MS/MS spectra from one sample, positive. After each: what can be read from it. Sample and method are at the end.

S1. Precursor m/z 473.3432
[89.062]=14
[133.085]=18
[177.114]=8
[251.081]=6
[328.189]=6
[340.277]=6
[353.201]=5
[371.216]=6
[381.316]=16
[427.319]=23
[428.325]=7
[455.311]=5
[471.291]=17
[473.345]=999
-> Tentative composition C26H49O7+. This scan alone may not settle the call. Eluted at 7.1 min.

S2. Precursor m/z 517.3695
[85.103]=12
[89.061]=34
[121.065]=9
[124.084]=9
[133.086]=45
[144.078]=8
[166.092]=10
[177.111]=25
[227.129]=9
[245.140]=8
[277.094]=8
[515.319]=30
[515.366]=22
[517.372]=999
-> Tentative composition C26H54NaO8+. Another ion of the same compound would help confirm this. Eluted at 7.1 min.

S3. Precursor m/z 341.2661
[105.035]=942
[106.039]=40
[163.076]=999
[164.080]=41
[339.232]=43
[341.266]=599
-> Tentative formulas, best first: C20H37O4+ (66% of fragment height); C18H38NaO4+ (71% of fragment height). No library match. Eluted at 7.2 min.

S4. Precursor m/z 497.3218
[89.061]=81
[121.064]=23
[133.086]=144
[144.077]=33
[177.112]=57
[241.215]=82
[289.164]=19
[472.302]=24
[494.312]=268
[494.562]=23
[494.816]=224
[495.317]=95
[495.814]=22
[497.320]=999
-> Fragments with one fitting formula: 89.061 C4H9O2+. Often a marker: 89.061 (polyethylene glycol unit); isomers are possible. Formula: undetermined. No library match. Eluted at 7.2 min.

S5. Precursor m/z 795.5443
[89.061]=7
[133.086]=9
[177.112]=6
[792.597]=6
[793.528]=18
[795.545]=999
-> Tentative composition C39H80NaO14+. Another ion of the same compound would help confirm this. Eluted at 7.2 min.

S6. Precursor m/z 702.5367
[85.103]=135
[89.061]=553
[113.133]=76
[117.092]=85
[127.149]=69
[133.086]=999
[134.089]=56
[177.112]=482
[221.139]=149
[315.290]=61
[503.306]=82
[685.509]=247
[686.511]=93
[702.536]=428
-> Tentatively CCCCCCCCCCCCCOCCOCCOCCOCCOCCOCCOCCOCCOCCOCCOCCO or a related isomer (C35H72O12, [M+NH4]+). Class: Organooxygen compounds. Eluted at 7.2 min.
Annotated peaks: 702.536: C35H76NO12+ (precursor); 685.509: C35H73O12+ loss of NH3; 503.306: C22H47O12+ loss of C13H29N; 315.290: C19H39O3+; 221.139: C10H21O5+; 177.112: C8H17O4+; 133.086: C6H13O3+; 127.149: C9H19+; 117.092: C6H13O2+; 113.133: C8H17+; 89.061: C4H9O2+; 85.103: C6H13+
Possible structures for C35H72O12 [M+NH4]+ (probability): CCCCCCCCCCCCCOCCOCCOCCOCCOCCOCCOCCOCCOCCOCCOCCO (0.41); CC(C)CCCCCCCCCCOCCOCCOCCOCCOCCOCCOCCOCCOCCOCCOCCO (0.07); none of these (0.52)

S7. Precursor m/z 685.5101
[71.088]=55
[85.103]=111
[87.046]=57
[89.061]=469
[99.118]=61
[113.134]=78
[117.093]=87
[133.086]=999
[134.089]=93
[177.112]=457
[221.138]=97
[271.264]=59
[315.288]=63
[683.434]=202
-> Likely formula C35H72O12 ([M+H]+, ion C35H73O12+). Class: Organooxygen compounds. Eluted at 7.3 min.
Annotated peaks: 315.288: C19H39O3+; 271.264: C17H35O2+; 221.138: C10H21O5+; 177.112: C8H17O4+; 133.086: C6H13O3+; 117.093: C6H13O2+; 113.134: C8H17+; 99.118: C7H15+; 89.061: C4H9O2+; 87.046: C4H7O2+; 85.103: C6H13+
Possible structures for C35H72O12 [M+H]+ (probability): CCCCCCCCCCCCCOCCOCCOCCOCCOCCOCCOCCOCCOCCOCCOCCO (0.42); CC(C)CCCCCCCCCCOCCOCCOCCOCCOCCOCCOCCOCCOCCOCCOCCO (0.05); none of these (0.53)

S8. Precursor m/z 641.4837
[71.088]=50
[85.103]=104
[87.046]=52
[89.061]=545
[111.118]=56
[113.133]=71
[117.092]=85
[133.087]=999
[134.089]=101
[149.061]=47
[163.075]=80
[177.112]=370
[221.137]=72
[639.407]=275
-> Likely formula C33H68O11 ([M+H]+, ion C33H69O11+). This scan alone may not settle the call. Eluted at 7.3 min.
Annotated peaks: 221.137: C10H21O5+; 177.112: C8H17O4+; 163.075: C10H11O2+; 149.061: C9H9O2+; 133.087: C6H13O3+; 117.092: C6H13O2+; 113.133: C8H17+; 111.118: C8H15+; 89.061: C4H9O2+; 87.046: C4H7O2+; 85.103: C6H13+
Possible structures for C33H68O11 [M+H]+ (probability): C13-Alcohol-10-ethoxylate, CCCCCCCCCCCCCOCCOCCOCCOCCOCCOCCOCCOCCOCCOCCO (0.27); none of these (0.73)

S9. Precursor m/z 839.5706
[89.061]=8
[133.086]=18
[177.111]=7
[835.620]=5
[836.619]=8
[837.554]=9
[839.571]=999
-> Tentative composition C41H84NaO15+. This scan alone may not settle the call. Eluted at 7.3 min.
Annotated peaks: 839.571: C41H84NaO15+ (precursor); 177.111: C8H17O4+; 133.086: C6H13O3+; 89.061: C4H9O2+
Possible structures for C41H84O15 [M+Na]+ (probability): CCCCCCCCCCCCCOCCOCCOCCOCCOCCOCCOCCOCCOCCOCCOCCOCCOCCOCCO (0.29); CC(C)CCCCCCCCCCOCCOCCOCCOCCOCCOCCOCCOCCOCCOCCOCCOCCOCCOCCO (0.03); none of these (0.68)

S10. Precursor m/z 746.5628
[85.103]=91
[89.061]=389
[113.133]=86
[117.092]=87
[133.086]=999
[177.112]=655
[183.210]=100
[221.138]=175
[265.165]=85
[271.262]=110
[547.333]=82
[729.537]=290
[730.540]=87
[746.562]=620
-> Tentative composition C37H80NO13+. Eluted at 7.3 min.
Annotated peaks: 746.562: C37H80NO13+ (precursor); 729.537: C37H77O13+ loss of NH3; 547.333: C24H51O13+ loss of C13H29N; 271.262: C17H35O2+; 265.165: C12H25O6+; 221.138: C10H21O5+; 183.210: C13H27+; 177.112: C8H17O4+; 133.086: C6H13O3+; 117.092: C6H13O2+; 113.133: C8H17+; 89.061: C4H9O2+; 85.103: C6H13+
Possible structures for C37H76O13 [M+NH4]+ (probability): CCCCCCCCCCCCCOCCOCCOCCOCCOCCOCCOCCOCCOCCOCCOCCOCCO (0.28); CC(C)CCCCCCCCCCOCCOCCOCCOCCOCCOCCOCCOCCOCCOCCOCCOCCO (0.04); CCCCCCC(CCCCC)COCCOCCOCCOCCOCCOCCOCCOCCOCCOCCOCCOCCO (0.03); none of these (0.65)

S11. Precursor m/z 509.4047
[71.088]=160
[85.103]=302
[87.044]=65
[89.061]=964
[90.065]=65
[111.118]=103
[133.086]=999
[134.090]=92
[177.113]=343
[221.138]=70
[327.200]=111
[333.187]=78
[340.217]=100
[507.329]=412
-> Tentative composition C27H57O8+. Eluted at 7.3 min.
Annotated peaks: 327.200: C14H31O8+ loss of C13H26; 111.118: C8H15+; 87.044: C4H7O2+; 85.103: C6H13+
Possible structures for C27H56O8 [M+H]+ (probability): CCCCCCCCCCCCCOCCOCCOCCOCCOCCOCCOCCO (0.21); CC(C)CCCCCCCCCCOCCOCCOCCOCCOCCOCCOCCO (0.04); none of these (0.75)

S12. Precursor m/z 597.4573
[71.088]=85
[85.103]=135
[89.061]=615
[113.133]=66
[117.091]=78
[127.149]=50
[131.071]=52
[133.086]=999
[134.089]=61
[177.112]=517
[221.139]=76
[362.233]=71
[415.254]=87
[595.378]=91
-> Likely formula C31H64O10 ([M+H]+, ion C31H65O10+). Class: Organooxygen compounds. This scan alone may not settle the call. Eluted at 7.3 min.
Annotated peaks: 415.254: C18H39O10+ loss of C13H26; 221.139: C10H21O5+; 177.112: C8H17O4+; 133.086: C6H13O3+; 131.071: C6H11O3+; 127.149: C9H19+; 117.091: C6H13O2+; 113.133: C8H17+; 89.061: C4H9O2+; 85.103: C6H13+
Possible structures for C31H64O10 [M+H]+ (probability): CCCCCCCCCCCCCOCCOCCOCCOCCOCCOCCOCCOCCOCCO (0.23); CC(C)CCCCCCCCCCOCCOCCOCCOCCOCCOCCOCCOCCOCCO (0.04); CCCCCCCCCCC(C)COCCOCCOCCOCCOCCOCCOCCOCCOCCO (0.03); none of these (0.70)

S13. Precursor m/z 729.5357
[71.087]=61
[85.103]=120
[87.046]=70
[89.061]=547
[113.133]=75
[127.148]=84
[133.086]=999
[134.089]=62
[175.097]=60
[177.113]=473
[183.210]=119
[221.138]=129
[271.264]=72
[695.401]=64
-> Tentatively CCCCCCCCCCCCCOCCOCCOCCOCCOCCOCCOCCOCCOCCOCCOCCOCCO or a related isomer (C37H76O13, [M+H]+). Class: Organooxygen compounds. Eluted at 7.3 min.
Annotated peaks: 271.264: C17H35O2+; 221.138: C10H21O5+; 183.210: C13H27+; 177.113: C8H17O4+; 175.097: C8H15O4+; 133.086: C6H13O3+; 127.148: C9H19+; 113.133: C8H17+; 89.061: C4H9O2+; 87.046: C4H7O2+; 85.103: C6H13+; 71.087: C5H11+
Possible structures for C37H76O13 [M+H]+ (probability): CCCCCCCCCCCCCOCCOCCOCCOCCOCCOCCOCCOCCOCCOCCOCCOCCO (0.36); CC(C)CCCCCCCCCCOCCOCCOCCOCCOCCOCCOCCOCCOCCOCCOCCOCCO (0.06); CCCCCCC(CCCCC)COCCOCCOCCOCCOCCOCCOCCOCCOCCOCCOCCOCCO (0.05); CCCCCCCC(CCCCC)OCCOCCOCCOCCOCCOCCOCCOCCOCCOCCOCCOCCO (0.04); none of these (0.49)

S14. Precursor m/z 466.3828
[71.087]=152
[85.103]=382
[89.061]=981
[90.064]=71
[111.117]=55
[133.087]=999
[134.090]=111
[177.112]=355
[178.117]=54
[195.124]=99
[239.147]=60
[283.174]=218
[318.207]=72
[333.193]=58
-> Fragments with one fitting formula: 111.117 C8H15+, 89.061 C4H9O2+, 85.103 C6H13+, 71.087 C5H11+. Often a marker: 89.061 (polyethylene glycol unit); isomers are possible. Formula: undetermined. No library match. Eluted at 7.4 min.

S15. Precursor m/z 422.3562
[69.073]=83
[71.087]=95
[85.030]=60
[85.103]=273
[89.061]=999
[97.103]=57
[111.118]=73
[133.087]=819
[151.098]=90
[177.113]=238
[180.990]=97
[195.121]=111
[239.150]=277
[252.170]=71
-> Fragments with one fitting formula: 111.118 C8H15+, 97.103 C7H13+, 89.061 C4H9O2+, 85.103 C6H13+, 85.030 C4H5O2+, 71.087 C5H11+. Often a marker: 89.061 (polyethylene glycol unit); isomers are possible. Formula: undetermined. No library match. Eluted at 7.4 min.

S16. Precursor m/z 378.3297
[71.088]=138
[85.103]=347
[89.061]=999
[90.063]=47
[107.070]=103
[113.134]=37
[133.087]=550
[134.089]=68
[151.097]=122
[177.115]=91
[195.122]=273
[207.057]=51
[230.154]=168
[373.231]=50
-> Fragments with one fitting formula: 107.070 C4H11O3+, 89.061 C4H9O2+, 85.103 C6H13+. Often a marker: 89.061 (polyethylene glycol unit); isomers are possible. Formula: undetermined. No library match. Eluted at 7.4 min.

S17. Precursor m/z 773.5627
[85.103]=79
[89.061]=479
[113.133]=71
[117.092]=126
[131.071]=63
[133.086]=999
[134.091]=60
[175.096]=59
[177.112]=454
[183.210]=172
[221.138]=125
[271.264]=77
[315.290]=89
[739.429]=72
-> Tentative composition C39H81O14+. Another ion of the same compound would help confirm this. Eluted at 7.4 min.
Annotated peaks: 315.290: C19H39O3+; 271.264: C17H35O2+; 221.138: C10H21O5+; 183.210: C13H27+; 177.112: C8H17O4+; 175.096: C8H15O4+; 133.086: C6H13O3+; 131.071: C6H11O3+; 117.092: C6H13O2+; 113.133: C8H17+; 89.061: C4H9O2+; 85.103: C6H13+

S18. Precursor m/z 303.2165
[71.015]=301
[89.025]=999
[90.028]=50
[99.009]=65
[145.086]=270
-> [M+H]+ of C16H30O5; best candidate, uncertain: dibutyl 2-butoxybutanedioate, CCCCOC(=O)CC(OCCCC)C(=O)OCCCC. Eluted at 7.4 min.
Annotated peaks: 145.086: C7H13O3+ loss of C9H18O2; 99.009: C4H3O3+; 89.025: C3H5O3+
Possible structures for C16H30O5 [M+H]+ (probability): dibutyl 2-butoxybutanedioate, CCCCOC(=O)CC(OCCCC)C(=O)OCCCC (0.58); bis(2-methylpropyl) 2-(2-methylpropoxy)butanedioate, CC(C)COC(=O)CC(OCC(C)C)C(=O)OCC(C)C (0.09); none of these (0.33)

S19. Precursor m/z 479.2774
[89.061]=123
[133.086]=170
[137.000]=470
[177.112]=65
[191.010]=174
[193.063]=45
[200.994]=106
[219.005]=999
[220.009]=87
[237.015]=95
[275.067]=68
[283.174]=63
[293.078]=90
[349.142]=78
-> Fragments with one fitting formula: 89.061 C4H9O2+. Tentative formulas, best first: C23H44O8P+ (90% of fragment height). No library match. Eluted at 7.4 min.

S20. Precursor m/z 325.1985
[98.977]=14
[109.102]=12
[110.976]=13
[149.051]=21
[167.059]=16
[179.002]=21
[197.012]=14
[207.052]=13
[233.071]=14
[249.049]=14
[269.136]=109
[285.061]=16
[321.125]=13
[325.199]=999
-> The ion is C16H30NaO5+. Another ion of the same compound would help confirm this. Eluted at 7.5 min.

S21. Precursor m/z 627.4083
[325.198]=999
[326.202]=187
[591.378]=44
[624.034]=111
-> Tentative composition C32H60NaO10+. Eluted at 7.5 min.

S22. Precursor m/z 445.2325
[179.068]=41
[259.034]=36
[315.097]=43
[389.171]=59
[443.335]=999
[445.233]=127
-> Tentative composition C20H39NaO7P+. Some main peaks are unassigned, so the spectrum may be mixed. Eluted at 7.5 min.

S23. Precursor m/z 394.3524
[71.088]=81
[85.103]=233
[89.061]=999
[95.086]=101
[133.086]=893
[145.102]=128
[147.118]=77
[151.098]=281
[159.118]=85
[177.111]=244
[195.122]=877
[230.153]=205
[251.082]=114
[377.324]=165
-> Tentatively 2-[2-[2-(2-tridecoxyethoxy)ethoxy]ethoxy]ethanol, CCCCCCCCCCCCCOCCOCCOCCOCCO or a related isomer (C21H44O5, [M+NH4]+). Class: Organooxygen compounds. This scan alone may not settle the call. Eluted at 7.5 min.
Annotated peaks: 377.324: C21H45O5+ loss of NH3; 195.122: C8H19O5+ loss of C13H29N; 159.118: C12H15+; 151.098: C6H15O4+; 147.118: C11H15+; 145.102: C11H13+; 95.086: C7H11+; 85.103: C6H13+
Possible structures for C21H44O5 [M+NH4]+ (probability): 2-[2-[2-(2-tridecoxyethoxy)ethoxy]ethoxy]ethanol, CCCCCCCCCCCCCOCCOCCOCCOCCO (0.58); none of these (0.42)

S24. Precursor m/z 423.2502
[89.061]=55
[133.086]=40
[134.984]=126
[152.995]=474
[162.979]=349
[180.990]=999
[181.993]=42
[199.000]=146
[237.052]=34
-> [M+H]+ of C20H39O7P; best candidate, uncertain: dibutyl 2-dibutoxyphosphorylbutanedioate, CCCCOC(=O)CC(C(=O)OCCCC)P(=O)(OCCCC)OCCCC. Class: Organic phosphonic acids and derivatives. Eluted at 7.5 min.
Annotated peaks: 199.000: C4H8O7P+; 180.990: C4H6O6P+; 162.979: C4H4O5P+; 152.995: C3H6O5P+; 134.984: C3H4O4P+; 89.061: C4H9O2+
Possible structures for C20H39O7P [M+H]+ (probability): dibutyl 2-dibutoxyphosphorylbutanedioate, CCCCOC(=O)CC(C(=O)OCCCC)P(=O)(OCCCC)OCCCC (0.64); none of these (0.36)

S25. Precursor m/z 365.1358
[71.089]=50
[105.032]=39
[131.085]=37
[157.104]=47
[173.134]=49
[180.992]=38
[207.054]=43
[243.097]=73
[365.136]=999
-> Likely formula C20H22O5 ([M+Na]+, ion C20H22NaO5+). Class: Benzene and substituted derivatives. This scan alone may not settle the call. Eluted at 7.7 min.
Annotated peaks: 365.136: C20H22NaO5+ (precursor); 173.134: C13H17+ loss of C7H5NaO5; 157.104: C12H13+; 105.032: C5H6NaO+
Possible structures for C20H22O5 [M+Na]+ (probability): Di(propylene glycol) dibenzoate, CC(COCC(C)OC(=O)c1ccccc1)OC(=O)c1ccccc1 (0.23); 2-(2-benzoyloxypropoxy)propyl benzoate, CC(COC(=O)c1ccccc1)OCC(C)OC(=O)c1ccccc1 (0.16); 3-(3-benzoyloxypropoxy)propyl benzoate, O=C(OCCCOCCCOC(=O)c1ccccc1)c1ccccc1 (0.12); 2-(1-benzoyloxypropan-2-yloxy)propyl benzoate, CC(COC(=O)c1ccccc1)OC(C)COC(=O)c1ccccc1 (0.05); none of these (0.44)

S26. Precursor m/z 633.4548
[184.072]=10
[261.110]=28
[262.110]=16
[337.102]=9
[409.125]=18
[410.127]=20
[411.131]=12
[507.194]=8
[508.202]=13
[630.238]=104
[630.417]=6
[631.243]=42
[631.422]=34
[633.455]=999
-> The ion is C32H66NaO10+. Another ion of the same compound would help confirm this. Eluted at 7.8 min.

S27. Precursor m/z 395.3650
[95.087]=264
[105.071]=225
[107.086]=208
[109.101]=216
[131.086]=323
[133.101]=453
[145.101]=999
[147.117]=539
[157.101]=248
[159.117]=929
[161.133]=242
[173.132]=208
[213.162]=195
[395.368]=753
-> Tentative composition C29H47+. Eluted at 7.8 min.
Annotated peaks: 395.368: C29H47+ (precursor); 173.132: C13H17+; 161.133: C12H17+; 159.117: C12H15+; 157.101: C12H13+; 147.117: C11H15+; 145.101: C11H13+; 133.101: C10H13+; 131.086: C10H11+; 109.101: C8H13+; 107.086: C8H11+; 105.071: C8H9+; 95.087: C7H11+
Possible structures (probability): Ikshusterol, CCC(CCC(C)C1CCC2C3C(O)C=C4CC(O)CCC4(C)C3CCC12C)C(C)C as [M+H-2H2O]+ (0.19); Stigmast-4-ene-3,6-diol, CCC(CCC(C)C1CCC2C3CC(O)C4=CC(O)CCC4(C)C3CCC12C)C(C)C as [M+H-2H2O]+ (0.04); CCC(CCC(C)C1CCC2C3C=CC4=CC=CCC4(C)C3CCC12C)C(C)C as [M+H]+ (0.04); none of these (0.73)

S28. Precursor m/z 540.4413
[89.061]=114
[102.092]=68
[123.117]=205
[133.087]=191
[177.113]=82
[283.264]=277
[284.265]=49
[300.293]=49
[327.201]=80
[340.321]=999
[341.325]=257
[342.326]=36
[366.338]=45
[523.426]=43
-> Tentative composition C28H62NO8+. This scan alone may not settle the call. Eluted at 7.8 min.

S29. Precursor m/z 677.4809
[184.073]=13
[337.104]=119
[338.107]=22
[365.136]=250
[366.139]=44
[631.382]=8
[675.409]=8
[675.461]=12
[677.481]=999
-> Tentative composition C34H70NaO11+. Another ion of the same compound would help confirm this. Eluted at 7.8 min.

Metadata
Source: Homo sapiens
Acquired on: maXis
Study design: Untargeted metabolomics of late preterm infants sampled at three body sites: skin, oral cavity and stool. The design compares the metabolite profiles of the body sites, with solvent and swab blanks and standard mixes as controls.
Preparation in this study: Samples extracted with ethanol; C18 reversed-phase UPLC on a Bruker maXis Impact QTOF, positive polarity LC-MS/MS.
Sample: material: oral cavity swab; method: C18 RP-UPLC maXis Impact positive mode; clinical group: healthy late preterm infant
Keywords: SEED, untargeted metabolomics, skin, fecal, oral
